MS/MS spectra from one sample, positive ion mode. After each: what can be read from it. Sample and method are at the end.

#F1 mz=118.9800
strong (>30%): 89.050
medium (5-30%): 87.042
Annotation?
Reads as inorganic or metal-containing ion. A better scan would help confirm this. Retention 836 s.

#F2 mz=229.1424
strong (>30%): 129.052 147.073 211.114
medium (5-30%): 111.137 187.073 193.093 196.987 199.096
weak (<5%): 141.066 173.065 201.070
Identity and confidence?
Best ion formula, uncertain: C12H21O4+. A better scan would help confirm this. Some main peaks are unassigned, so the spectrum may be mixed. Retention 836 s.

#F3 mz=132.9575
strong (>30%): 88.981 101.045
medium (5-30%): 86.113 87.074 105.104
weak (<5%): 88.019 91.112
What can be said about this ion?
Reads as inorganic or metal-containing ion. A better scan would help confirm this. Retention 837 s.

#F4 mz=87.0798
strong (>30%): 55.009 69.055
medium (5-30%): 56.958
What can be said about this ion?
Best ion formula, uncertain: C5H11O+. A better scan would help confirm this. Some main peaks are unassigned, so the spectrum may be mixed. Retention 836 s.

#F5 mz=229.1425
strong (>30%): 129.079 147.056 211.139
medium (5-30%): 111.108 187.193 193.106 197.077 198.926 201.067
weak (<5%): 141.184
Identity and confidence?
Best ion formula, uncertain: C12H21O4+. A better scan would help confirm this. Some main peaks are unassigned, so the spectrum may be mixed. Retention 838 s.

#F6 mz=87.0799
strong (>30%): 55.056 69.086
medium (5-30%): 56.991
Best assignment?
Likely formula C5H10O ([M+H]+, ion C5H11O+). A better scan would help confirm this. Retention 837 s.
Annotated peaks: 55.056 = C4H7+
Candidates for C5H10O [M+H]+, with the chance of each: Isovaleraldehyde, CC(C)CC=O: 0.26 | 2-methylbutanal, CCC(C)C=O: 0.05 | 3-Pentanone, CCC(=O)CC: 0.04 | something else: 0.65

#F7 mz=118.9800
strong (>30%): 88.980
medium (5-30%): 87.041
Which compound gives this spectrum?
Reads as inorganic or metal-containing ion. A better scan would help confirm this. Retention 837 s.

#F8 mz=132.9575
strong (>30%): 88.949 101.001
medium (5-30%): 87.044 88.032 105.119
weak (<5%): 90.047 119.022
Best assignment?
Reads as inorganic or metal-containing ion. A better scan would help confirm this. Retention 836 s.

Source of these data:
Organism or sample type: Homo sapiens
Acquired on: LTQ Orbitrap Velos (Thermo Scientific)
Study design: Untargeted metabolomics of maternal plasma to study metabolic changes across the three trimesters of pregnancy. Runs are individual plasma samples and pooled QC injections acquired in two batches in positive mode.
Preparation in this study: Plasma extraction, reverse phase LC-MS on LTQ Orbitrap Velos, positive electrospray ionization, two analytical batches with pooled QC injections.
Material: maternal plasma
Dataset: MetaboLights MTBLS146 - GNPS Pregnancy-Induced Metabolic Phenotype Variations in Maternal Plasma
